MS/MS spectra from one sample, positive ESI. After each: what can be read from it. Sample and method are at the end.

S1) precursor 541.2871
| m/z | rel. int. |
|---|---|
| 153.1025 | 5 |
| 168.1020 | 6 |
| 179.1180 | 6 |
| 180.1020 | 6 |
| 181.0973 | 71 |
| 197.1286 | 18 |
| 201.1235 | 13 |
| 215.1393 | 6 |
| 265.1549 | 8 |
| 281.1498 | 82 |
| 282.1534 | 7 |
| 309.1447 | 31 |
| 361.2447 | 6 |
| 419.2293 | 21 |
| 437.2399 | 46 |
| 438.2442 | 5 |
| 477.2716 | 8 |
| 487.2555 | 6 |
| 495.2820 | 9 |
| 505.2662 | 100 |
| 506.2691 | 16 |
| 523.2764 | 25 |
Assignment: Mass differences fit H2O to 523.2764, 2 H2O to 505.2662. Ranked ion formulas (unconfirmed): C25H41N4O9+ 0.78. The first would be C25H40N4O9 as [M+H]+. Assuming C25H41N4O9+: fragments: 523.2764 C25H39N4O8+, 505.2662 C25H37N4O7+, 495.2820 C24H39N4O7+, 487.2555 C25H35N4O6+, 477.2716 C24H37N4O6+, 437.2399 C21H33N4O6+, 419.2293 C21H31N4O5+, 361.2447 C16H33N4O5+, 309.1447 C15H21N2O5+, 281.1498 C14H21N2O4+, 265.1549 C14H21N2O3+, 215.1393 C10H19N2O3+, 201.1235 C9H17N2O3+, 197.1286 C10H17N2O2+, 181.0973 C9H13N2O2+, 180.1020 C10H14NO2+, 179.1180 C10H15N2O+, 168.1020 C9H14NO2+, 153.1025 C8H13N2O+. Retention time: 2.9 min.

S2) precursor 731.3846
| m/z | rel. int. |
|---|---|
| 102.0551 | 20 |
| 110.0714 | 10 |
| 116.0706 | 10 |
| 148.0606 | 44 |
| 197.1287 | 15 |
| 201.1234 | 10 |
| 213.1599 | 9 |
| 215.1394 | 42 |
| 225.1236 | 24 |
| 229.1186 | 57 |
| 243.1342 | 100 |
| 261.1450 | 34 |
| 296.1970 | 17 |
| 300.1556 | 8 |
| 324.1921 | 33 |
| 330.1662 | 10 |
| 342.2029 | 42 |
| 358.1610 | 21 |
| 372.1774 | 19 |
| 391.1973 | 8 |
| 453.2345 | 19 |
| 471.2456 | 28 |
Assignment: By mass alone: 148.0606 C5H10NO4+, 116.0706 C5H10NO2+, 110.0714 C5H8N3+, 102.0551 C4H8NO2+. Retention time: 3.0 min.

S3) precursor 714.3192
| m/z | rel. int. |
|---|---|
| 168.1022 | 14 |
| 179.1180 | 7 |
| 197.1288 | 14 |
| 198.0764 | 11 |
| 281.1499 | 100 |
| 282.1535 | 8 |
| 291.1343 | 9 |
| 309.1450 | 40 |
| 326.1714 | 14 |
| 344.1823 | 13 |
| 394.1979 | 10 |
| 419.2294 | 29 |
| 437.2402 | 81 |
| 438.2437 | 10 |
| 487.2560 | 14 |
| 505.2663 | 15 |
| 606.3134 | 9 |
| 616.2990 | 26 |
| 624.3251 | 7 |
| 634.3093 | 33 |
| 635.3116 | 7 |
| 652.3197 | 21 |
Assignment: By mass alone: 168.1022 C9H14NO2+. Retention time: 3.0 min.

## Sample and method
Sample origin: Streptomyces sp.
Acquired on: Q Exactive
Preparation in this study: Strains grown 14 days at 28 C on solid ISP-2 in 96-deep-well plates, extracted with methanol by sonication, dried, redissolved in 50% methanol. Kinetex C18 UHPLC, Q Exactive, positive mode DDA.
Medium: ISP-2 agar
Material: culture extract
Time: 14 days
Method: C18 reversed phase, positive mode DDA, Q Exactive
Extract: methanol
Dataset: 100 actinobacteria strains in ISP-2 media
Tags: Streptomyces, Natural Products, Actinobacteria
